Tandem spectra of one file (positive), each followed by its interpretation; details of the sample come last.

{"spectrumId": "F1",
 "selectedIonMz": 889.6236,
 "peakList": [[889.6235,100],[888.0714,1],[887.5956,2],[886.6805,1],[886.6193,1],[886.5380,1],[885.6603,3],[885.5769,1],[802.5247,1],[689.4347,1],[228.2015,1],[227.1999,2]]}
Ion formula probably C46H90NaO14+. This scan alone may not settle the call. RT 519 s.

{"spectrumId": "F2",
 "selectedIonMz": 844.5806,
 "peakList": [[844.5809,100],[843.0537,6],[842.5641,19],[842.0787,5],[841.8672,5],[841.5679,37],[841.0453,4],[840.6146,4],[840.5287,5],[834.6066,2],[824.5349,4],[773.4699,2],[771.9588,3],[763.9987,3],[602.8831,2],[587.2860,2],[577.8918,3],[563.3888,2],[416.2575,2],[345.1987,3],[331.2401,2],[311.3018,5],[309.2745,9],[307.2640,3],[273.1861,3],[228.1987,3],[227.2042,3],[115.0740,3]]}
Ion formula probably C47H84NNaO8P+. This ion alone may not settle the call. RT 520 s.

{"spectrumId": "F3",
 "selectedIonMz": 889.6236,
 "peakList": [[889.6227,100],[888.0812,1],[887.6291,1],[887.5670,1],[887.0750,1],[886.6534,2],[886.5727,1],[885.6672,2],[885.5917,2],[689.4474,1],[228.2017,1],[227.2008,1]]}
Ion formula probably C46H90NaO14+. This scan alone may not settle the call. RT 520 s.

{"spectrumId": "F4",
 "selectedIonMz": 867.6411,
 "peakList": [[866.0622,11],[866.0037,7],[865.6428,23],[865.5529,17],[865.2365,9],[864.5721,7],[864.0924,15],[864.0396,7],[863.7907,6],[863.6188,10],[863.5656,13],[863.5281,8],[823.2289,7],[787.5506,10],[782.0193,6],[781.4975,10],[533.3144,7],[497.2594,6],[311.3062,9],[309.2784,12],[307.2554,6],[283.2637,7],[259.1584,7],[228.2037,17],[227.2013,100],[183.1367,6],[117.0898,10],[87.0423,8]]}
Ion formula probably C46H91O14+. This ion alone may not settle the call. RT 520 s.

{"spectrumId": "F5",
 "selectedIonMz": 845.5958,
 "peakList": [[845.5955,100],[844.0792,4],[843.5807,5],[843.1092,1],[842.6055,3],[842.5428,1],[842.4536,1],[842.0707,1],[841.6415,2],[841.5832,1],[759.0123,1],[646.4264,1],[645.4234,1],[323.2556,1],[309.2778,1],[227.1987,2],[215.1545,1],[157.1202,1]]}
Ion formula probably C44H86NaO13+. RT 521 s.

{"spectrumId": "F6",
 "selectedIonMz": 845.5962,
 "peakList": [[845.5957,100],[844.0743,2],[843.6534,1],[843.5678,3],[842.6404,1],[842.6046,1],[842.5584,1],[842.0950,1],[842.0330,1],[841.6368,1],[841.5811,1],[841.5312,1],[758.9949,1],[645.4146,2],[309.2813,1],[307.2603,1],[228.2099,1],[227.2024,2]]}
Ion formula probably C44H86NaO13+. This scan alone may not settle the call. RT 522 s.

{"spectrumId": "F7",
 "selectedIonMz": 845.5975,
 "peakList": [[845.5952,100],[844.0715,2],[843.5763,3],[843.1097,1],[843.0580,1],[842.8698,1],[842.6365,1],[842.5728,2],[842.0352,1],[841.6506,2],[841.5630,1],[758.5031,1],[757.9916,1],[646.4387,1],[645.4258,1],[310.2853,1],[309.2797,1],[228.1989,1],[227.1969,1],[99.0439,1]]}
Ion formula probably C44H86NaO13+. This scan alone may not settle the call. RT 523 s.

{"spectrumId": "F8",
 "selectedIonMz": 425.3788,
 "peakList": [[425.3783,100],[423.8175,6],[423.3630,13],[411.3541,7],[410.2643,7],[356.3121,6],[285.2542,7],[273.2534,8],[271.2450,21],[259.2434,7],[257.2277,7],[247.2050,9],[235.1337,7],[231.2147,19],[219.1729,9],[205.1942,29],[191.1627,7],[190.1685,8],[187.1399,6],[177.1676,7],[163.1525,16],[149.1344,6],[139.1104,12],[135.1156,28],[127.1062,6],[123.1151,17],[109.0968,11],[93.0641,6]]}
Ion formula probably C30H49O+. RT 524 s.

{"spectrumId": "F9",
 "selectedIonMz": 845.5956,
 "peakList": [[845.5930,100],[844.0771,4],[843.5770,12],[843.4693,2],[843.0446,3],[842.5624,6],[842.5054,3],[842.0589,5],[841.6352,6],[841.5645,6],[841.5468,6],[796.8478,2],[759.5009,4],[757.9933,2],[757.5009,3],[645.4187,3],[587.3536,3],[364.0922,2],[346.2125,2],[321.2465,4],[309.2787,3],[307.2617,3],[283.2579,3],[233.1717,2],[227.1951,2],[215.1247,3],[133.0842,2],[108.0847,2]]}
Ion formula probably C44H86NaO13+. This scan alone may not settle the call. RT 524 s.

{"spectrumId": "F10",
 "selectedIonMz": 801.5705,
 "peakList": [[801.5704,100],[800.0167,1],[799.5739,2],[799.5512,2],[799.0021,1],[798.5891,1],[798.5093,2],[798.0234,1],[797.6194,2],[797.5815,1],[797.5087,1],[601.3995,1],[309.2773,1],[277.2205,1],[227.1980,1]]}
Ion formula probably C42H82NaO12+. This scan alone may not settle the call. RT 524 s.

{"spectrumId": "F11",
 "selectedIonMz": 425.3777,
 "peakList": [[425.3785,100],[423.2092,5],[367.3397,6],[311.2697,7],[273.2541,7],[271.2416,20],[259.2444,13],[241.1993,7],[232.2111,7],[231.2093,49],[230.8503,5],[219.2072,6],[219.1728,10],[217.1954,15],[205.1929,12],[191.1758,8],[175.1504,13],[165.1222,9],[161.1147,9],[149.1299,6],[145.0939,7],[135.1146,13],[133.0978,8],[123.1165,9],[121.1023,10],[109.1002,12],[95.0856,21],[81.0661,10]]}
The ion is C30H49O+. RT 525 s.

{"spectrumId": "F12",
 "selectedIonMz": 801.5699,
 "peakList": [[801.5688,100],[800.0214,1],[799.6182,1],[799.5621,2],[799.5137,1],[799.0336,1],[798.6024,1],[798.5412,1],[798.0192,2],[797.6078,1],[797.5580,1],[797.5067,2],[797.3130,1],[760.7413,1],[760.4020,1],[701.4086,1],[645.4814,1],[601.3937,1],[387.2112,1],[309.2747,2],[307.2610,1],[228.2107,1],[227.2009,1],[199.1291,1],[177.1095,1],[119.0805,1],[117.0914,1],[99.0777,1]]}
Ion formula probably C42H82NaO12+. This scan alone may not settle the call. RT 525 s.

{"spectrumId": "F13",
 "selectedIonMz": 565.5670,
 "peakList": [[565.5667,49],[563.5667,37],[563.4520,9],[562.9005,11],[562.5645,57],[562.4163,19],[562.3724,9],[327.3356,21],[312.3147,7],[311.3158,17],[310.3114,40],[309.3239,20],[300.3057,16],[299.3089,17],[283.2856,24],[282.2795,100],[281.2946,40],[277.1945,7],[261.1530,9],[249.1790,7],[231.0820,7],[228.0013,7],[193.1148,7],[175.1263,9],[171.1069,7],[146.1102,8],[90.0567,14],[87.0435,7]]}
[M+H]+ of C36H72N2O2; a weak lead is N-[2-(hexadecanoylamino)ethyl]octadecanamide, CCCCCCCCCCCCCCCCCC(=O)NCCNC(=O)CCCCCCCCCCCCCCC or something close to it. RT 527 s.

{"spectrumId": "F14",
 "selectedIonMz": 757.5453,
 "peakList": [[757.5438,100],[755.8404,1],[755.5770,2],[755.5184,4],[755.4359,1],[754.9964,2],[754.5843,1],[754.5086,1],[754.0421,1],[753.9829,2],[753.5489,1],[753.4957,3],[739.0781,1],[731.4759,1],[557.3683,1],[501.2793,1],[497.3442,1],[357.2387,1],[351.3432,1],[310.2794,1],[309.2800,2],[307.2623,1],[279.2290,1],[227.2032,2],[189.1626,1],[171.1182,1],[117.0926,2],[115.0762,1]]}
Ion formula probably C40H78NaO11+. This ion alone may not settle the call. RT 528 s.

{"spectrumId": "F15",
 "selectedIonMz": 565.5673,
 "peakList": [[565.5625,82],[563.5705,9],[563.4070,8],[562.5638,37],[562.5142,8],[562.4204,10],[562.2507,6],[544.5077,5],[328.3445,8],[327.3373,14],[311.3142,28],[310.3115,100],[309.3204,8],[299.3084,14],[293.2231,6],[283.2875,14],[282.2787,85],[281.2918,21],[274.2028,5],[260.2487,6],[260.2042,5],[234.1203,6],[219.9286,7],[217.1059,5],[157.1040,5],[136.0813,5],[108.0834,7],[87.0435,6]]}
Ion formula probably C36H73N2O2+. RT 528 s.

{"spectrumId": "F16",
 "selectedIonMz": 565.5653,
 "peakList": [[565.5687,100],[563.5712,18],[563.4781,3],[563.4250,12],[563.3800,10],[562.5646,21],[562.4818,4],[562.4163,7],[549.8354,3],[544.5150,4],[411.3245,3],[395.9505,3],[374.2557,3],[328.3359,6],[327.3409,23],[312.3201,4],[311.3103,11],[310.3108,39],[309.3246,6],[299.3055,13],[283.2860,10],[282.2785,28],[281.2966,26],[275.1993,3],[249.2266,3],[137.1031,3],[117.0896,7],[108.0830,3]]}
Ion formula probably C36H73N2O2+. RT 529 s.

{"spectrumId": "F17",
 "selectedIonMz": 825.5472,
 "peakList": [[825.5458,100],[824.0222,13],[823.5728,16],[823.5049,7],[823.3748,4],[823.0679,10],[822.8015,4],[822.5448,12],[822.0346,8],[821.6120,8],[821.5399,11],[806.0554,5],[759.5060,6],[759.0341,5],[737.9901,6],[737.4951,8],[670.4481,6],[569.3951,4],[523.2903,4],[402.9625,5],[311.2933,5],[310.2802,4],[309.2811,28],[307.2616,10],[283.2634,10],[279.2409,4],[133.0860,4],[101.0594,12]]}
Fragments with one fitting formula: 133.0860 C6H13O3+, 101.0594 C5H9O2+. RT 531 s.

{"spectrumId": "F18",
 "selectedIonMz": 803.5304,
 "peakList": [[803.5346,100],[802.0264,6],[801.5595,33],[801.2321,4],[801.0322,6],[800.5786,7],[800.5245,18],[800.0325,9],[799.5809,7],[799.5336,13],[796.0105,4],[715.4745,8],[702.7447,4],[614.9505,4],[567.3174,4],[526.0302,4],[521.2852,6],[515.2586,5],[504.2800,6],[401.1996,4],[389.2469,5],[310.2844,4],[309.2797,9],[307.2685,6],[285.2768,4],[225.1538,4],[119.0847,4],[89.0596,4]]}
Fragments with one fitting formula: 119.0847 C9H11+, 89.0596 C4H9O2+. RT 533 s.

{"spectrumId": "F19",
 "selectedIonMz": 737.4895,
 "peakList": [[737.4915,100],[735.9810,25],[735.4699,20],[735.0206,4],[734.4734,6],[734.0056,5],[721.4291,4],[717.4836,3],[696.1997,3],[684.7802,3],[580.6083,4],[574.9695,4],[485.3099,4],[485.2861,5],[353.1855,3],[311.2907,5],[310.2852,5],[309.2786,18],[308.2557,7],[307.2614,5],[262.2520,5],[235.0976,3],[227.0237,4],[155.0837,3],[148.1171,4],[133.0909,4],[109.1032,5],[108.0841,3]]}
Neutral losses: HF to 717.4836. RT 533 s.
